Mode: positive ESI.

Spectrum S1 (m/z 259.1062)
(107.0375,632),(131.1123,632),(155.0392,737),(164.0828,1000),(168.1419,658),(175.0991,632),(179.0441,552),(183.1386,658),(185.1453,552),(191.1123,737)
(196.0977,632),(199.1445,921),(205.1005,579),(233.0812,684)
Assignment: Ion formula probably C12H16N2NaO3+. This ion alone may not settle the call. Retention time: 247 s.

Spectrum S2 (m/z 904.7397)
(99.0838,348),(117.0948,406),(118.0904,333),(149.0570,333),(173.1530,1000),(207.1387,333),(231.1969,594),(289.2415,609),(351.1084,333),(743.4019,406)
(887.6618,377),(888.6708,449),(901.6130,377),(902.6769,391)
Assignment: Ion formula probably C58H98NO6+. Retention time: 474 s.
Annotated peaks: 207.1387 = C13H19O2+; 173.1530 = C10H21O2+; 149.0570 = C9H9O2+

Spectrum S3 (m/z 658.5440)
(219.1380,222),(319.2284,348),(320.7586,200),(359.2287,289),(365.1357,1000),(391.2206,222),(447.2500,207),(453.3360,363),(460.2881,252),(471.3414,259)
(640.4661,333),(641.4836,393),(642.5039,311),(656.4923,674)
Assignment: Ion formula probably C41H72NO5+. Some main peaks are unassigned, so the spectrum may be mixed. Retention time: 389 s.

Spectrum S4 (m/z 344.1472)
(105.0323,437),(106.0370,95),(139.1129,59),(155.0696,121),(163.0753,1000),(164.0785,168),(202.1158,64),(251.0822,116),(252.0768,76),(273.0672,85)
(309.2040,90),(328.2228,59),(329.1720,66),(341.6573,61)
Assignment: The ion is C19H22NO5+. This scan alone may not settle the call. Retention time: 287 s.
Annotated peaks: 163.0753 = C10H11O2+; 155.0696 = C8H11O3+; 105.0323 = C7H5O+

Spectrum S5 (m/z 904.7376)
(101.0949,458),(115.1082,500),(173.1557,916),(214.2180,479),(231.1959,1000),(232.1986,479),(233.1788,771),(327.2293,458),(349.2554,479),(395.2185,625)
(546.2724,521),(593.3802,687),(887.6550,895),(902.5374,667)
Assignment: Ion formula probably C58H98NO6+. Retention time: 472 s.
Annotated peaks: 593.3802 = C37H53O6+; 395.2185 = C25H31O4+; 349.2554 = C18H37O6+; 327.2293 = C22H31O2+; 231.1959 = C13H27O3+; 101.0949 = C6H13O+

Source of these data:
Organism or sample type: Homo sapiens
Mass spectrometer: maXis
Material: skin swab
Project: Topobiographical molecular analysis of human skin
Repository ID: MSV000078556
